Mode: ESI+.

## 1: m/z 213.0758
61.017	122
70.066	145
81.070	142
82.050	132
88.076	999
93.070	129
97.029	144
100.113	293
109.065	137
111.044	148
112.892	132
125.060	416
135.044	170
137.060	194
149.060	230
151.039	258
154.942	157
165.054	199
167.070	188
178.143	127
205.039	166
Precursor loses CH2O2 to 167.070, CH2O2 + H2O to 149.060. Fragments with one fitting formula: 151.039 C8H7O3+, 125.060 C7H9O2+, 111.044 C6H7O2+, 109.065 C7H9O+, 97.029 C5H5O2+, 93.070 C7H9+, 81.070 C6H9+. Retention time: 62 s.

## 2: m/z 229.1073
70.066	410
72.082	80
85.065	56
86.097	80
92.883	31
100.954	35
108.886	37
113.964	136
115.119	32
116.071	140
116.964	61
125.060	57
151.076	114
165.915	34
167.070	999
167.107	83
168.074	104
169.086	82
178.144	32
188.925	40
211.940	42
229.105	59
Fragments with one fitting formula: 125.060 C7H9O2+, 86.097 C5H12N+, 85.065 C5H9O+, 70.066 C4H8N+. Retention time: 50 s.

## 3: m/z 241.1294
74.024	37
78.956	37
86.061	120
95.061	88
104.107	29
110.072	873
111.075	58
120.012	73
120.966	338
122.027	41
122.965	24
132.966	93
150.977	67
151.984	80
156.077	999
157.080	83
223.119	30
Likely Homocarnosine, NCCCC(=O)NC(Cc1cnc[nH]1)C(=O)O (C10H16N4O3, [M+H]+). (p = 0.89). Retention time: 14 s.
Assigned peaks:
- 86.061 C4H8NO+
- 95.061 C5H7N2+
- 110.072 C5H8N3+ histidine immonium
- 156.077 C6H10N3O2+
Chance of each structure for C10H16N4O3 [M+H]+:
- Homocarnosine, NCCCC(=O)NC(Cc1cnc[nH]1)C(=O)O, p=0.89
- none of these, p=0.11

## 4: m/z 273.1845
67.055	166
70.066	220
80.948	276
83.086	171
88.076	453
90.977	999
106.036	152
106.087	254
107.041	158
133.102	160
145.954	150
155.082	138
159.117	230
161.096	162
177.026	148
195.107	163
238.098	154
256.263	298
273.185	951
Fragments with one fitting formula: 133.102 C10H13+, 83.086 C6H11+. Retention time: 267 s.

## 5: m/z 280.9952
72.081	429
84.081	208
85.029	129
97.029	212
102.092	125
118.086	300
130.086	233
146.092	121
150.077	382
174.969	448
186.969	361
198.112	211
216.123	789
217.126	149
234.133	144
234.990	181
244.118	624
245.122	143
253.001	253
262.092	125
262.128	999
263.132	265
Reads as iron adduct ion (FeC7H13O8+). (p = 0.77). Retention time: 19 s.

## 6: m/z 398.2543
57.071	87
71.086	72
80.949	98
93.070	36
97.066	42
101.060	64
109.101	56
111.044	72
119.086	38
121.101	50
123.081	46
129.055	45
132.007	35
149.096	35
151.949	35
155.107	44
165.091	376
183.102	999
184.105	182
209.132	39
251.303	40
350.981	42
Likely formula C21H32O6 ([M+NH4]+, ion C21H36NO6+). This scan alone may not settle the call. (p = 0.70). Retention time: 257 s.
Assigned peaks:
- 57.071 C4H9+
- 71.086 C5H11+
- 97.066 C6H9O+
- 101.060 C5H9O2+
- 109.101 C8H13+
- 111.044 C6H7O2+
- 121.101 C9H13+
- 123.081 C8H11O+
- 129.055 C6H9O3+
- 155.107 C9H15O2+
- 165.091 C10H13O2+
- 183.102 C10H15O3+

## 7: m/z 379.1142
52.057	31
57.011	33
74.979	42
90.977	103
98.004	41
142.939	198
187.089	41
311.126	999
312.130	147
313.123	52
Tentative formulas, best first: C18H23N2O3S2+ (41% of fragment height). Retention time: 305 s.

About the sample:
Sample origin: Homo sapiens
MS platform: Q Exactive
Study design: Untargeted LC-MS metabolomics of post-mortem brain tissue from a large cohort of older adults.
Material: brain tissue
Dataset: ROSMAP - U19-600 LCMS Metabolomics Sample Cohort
Tags: brain
